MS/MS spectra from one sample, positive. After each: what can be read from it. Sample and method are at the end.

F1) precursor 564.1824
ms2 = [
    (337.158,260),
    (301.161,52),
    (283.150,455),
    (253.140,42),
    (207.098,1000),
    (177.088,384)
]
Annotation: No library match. Candidate ion formulas, none certain: C28H31NNaO10+ (94% of fragment height). Top candidate: [M+Na]+ of C28H31NO10. If C28H31NNaO10+: assigned ions: 337.158 C25H21O+, 253.140 C12H22NaO4+, 207.098 C10H16NaO3+, 177.088 C9H14NaO2+. It comes off at 477 s.

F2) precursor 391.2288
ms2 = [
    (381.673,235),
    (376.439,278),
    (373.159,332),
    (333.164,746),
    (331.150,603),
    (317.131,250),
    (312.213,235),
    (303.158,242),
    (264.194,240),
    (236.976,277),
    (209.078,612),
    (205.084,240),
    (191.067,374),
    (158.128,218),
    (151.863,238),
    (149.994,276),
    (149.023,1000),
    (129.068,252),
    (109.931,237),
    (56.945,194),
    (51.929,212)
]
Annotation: Ion formula probably C17H36NaO8+. This ion alone may not settle the call. It comes off at 379 s.

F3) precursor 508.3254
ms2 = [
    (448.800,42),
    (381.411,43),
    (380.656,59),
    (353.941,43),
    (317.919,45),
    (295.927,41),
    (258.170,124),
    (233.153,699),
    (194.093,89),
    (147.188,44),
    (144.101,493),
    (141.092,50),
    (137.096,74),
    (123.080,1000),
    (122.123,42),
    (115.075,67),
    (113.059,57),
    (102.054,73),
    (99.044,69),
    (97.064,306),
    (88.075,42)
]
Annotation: Ion formula probably C28H46NO7+. It comes off at 367 s.
Assigned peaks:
- 233.153: C15H21O2+
- 144.101: C7H14NO2+
- 137.096: C9H13O+
- 123.080: C8H11O+
- 115.075: C6H11O2+
- 113.059: C6H9O2+
- 102.054: C4H8NO2+
- 99.044: C5H7O2+
- 97.064: C6H9O+
- 88.075: C4H10NO+

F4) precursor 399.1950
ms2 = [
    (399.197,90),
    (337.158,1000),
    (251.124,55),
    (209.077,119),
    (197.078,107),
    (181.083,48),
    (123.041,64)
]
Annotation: [M+Na]+ of C14H28N6O6, probably COCN(CO)c1nc(N(COC)COC)nc(N(COC)COC)n1. It comes off at 317 s.
Assigned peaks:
- 399.197: C14H28N6NaO6+ (precursor)
- 337.158: C12H22N6NaO4+ (C2H6O2 lost)
Ranked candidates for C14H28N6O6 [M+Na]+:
- COCN(CO)c1nc(N(COC)COC)nc(N(COC)COC)n1: 0.77
- something else: 0.23

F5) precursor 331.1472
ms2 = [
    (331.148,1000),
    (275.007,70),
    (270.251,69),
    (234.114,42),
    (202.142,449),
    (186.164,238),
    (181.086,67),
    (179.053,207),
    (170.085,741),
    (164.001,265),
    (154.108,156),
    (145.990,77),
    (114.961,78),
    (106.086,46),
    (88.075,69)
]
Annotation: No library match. No formula scored well. Small ions: 154.108 C6H12N5+, 106.086 C4H12NO2+, 88.075 C4H10NO+. It comes off at 580 s.

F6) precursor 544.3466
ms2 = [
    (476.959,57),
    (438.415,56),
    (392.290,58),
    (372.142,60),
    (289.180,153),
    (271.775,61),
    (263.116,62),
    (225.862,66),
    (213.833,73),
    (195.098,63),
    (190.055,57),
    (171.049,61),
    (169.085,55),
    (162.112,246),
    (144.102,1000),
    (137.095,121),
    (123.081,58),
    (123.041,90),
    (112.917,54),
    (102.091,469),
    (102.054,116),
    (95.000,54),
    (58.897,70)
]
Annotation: Likely formula C28H49NO9 ([M+H]+, ion C28H50NO9+). Class: Organooxygen compounds. A better scan would help confirm this. It comes off at 366 s.
Assigned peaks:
- 289.180: C18H25O3+
- 171.049: C4H11O7+
- 169.085: C9H13O3+
- 162.112: C7H16NO3+
- 144.102: C7H14NO2+
- 137.095: C9H13O+
- 123.081: C8H11O+
- 102.091: C5H12NO+
- 102.054: C4H8NO2+
Ranked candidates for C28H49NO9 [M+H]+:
- CCC(O)C(C)(O)C1OC(=O)C(C)C(O)C(C)C(OC2OC(C)CC(NC)C2O)C2(C)CC(C)=C(O2)C1C: 0.10
- CCC1OC(=O)C(C)C(O)C(C)C(OC2OC(C)CC(NC)C2O)C2(C)CC(C)C3(O2)OC1(C)C(O)C3C (in silico): 0.06
- CCC1OC(=O)C(C)C(O)C(C)C(OC2OC(C)CC(NC)C2O)C2(C)CC(C)=C(O2)C(C)C(O)C1(C)O (in silico): 0.04
- something else: 0.80

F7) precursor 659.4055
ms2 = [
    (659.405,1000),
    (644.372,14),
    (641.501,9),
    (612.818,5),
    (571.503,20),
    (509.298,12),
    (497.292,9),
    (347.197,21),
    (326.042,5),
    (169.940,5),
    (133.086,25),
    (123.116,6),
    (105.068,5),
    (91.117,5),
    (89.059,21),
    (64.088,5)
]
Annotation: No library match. No formula scored well. Small ions: 133.086 C6H13O3+, 123.116 C9H15+, 89.059 C4H9O2+. Possible markers: 133.086 (polyethylene glycol unit), 89.059 (polyethylene glycol unit). It comes off at 669 s.

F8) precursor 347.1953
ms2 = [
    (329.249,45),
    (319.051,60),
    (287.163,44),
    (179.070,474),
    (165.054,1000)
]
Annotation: Composition C15H33NaO5P+; not identified further. This ion alone may not settle the call. It comes off at 545 s.

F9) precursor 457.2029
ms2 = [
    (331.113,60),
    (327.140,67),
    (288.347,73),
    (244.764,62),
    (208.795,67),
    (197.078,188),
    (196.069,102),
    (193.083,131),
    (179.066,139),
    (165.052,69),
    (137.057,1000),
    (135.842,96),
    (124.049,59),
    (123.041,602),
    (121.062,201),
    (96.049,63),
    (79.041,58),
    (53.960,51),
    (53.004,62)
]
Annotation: Likely formula C20H34O10 ([M+Na]+, ion C20H34NaO10+). A better scan would help confirm this. It comes off at 505 s.
Assigned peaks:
- 327.140: C14H24NaO7+ (C6H10O3 lost)
- 197.078: C8H14NaO4+
- 193.083: C9H14NaO3+
- 179.066: C8H12NaO3+
- 165.052: C7H10NaO3+
- 137.057: C6H10NaO2+
- 123.041: C5H8NaO2+
- 121.062: C6H10NaO+

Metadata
Instrument: LTQ Orbitrap Elite
Material: sea spray aerosol on filter
Run type: standard
Title: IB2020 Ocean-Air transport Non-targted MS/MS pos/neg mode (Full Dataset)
